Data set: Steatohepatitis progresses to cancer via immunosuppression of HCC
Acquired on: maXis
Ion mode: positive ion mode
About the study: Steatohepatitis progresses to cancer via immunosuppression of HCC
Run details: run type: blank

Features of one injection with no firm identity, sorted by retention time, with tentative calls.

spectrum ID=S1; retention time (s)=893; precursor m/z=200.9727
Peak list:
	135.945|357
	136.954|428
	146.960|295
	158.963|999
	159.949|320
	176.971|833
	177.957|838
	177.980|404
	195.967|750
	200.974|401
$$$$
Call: Reads as inorganic or metal-containing ion. Confidence 0.80.

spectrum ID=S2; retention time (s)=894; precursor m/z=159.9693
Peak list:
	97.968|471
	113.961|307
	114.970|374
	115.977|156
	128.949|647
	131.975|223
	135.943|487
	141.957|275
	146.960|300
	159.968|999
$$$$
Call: Reads as inorganic or metal-containing ion. Confidence 0.80.

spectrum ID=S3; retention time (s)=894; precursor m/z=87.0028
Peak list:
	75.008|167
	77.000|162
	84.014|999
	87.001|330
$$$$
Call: Reads as inorganic or metal-containing ion. This scan alone may not settle the call. Confidence 0.62.

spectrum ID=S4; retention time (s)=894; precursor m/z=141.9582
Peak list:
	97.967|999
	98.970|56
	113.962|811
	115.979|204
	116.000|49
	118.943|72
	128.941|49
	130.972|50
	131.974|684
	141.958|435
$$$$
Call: Reads as inorganic or metal-containing ion. Confidence 0.80.

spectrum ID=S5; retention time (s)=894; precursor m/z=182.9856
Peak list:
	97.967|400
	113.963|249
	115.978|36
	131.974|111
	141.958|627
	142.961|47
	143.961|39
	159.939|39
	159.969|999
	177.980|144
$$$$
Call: Reads as inorganic or metal-containing ion. Confidence 0.80.

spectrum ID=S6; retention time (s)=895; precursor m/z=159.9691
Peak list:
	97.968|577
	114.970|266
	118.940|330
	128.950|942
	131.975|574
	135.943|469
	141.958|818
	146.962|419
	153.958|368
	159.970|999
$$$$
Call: Reads as inorganic or metal-containing ion. Confidence 0.80.

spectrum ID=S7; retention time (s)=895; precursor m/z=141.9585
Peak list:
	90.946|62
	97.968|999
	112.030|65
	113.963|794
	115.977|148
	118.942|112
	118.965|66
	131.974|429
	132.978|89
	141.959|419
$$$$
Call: Reads as inorganic or metal-containing ion. Confidence 0.80.

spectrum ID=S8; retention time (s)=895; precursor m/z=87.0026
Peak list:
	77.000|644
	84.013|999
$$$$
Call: Reads as inorganic or metal-containing ion. This scan alone may not settle the call. Confidence 0.70.

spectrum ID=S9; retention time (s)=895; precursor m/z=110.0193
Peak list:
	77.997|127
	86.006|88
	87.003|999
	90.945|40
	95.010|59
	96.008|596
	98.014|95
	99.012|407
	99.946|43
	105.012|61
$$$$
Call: Reads as magnesium adduct ion (MgC2H7O2Na+). Confidence 0.81.

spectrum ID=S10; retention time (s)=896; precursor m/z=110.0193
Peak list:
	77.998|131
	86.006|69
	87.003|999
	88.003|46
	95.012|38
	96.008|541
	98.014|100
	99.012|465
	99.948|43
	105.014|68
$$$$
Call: Reads as magnesium adduct ion (MgC2H7O2Na+). Confidence 0.81.

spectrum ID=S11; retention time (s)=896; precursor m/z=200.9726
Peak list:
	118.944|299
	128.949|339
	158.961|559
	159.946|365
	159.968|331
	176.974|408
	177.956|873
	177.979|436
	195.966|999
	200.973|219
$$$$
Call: Reads as inorganic or metal-containing ion. Confidence 0.80.

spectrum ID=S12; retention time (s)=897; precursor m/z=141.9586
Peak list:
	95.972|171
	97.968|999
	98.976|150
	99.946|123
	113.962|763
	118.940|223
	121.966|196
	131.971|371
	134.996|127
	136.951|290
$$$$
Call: Reads as inorganic or metal-containing ion. Confidence 0.80.

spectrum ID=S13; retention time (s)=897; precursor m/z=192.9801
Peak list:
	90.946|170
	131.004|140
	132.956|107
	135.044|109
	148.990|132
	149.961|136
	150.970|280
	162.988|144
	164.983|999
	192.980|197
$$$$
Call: Reads as inorganic or metal-containing ion. This scan alone may not settle the call. Confidence 0.78.

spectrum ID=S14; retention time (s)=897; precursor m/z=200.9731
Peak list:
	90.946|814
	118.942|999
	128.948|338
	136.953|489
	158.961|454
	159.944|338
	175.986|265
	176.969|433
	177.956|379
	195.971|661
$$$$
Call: Reads as inorganic or metal-containing ion. This scan alone may not settle the call. Confidence 0.78.

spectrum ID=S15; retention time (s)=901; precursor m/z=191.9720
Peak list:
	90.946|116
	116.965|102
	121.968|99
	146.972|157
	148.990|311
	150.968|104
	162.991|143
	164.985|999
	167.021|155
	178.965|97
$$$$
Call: Reads as inorganic or metal-containing ion. This scan alone may not settle the call. Confidence 0.78.

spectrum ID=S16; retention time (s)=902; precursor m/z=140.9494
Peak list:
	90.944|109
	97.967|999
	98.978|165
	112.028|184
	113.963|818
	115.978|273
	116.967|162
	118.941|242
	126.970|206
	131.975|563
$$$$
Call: Reads as inorganic or metal-containing ion. Confidence 0.80.
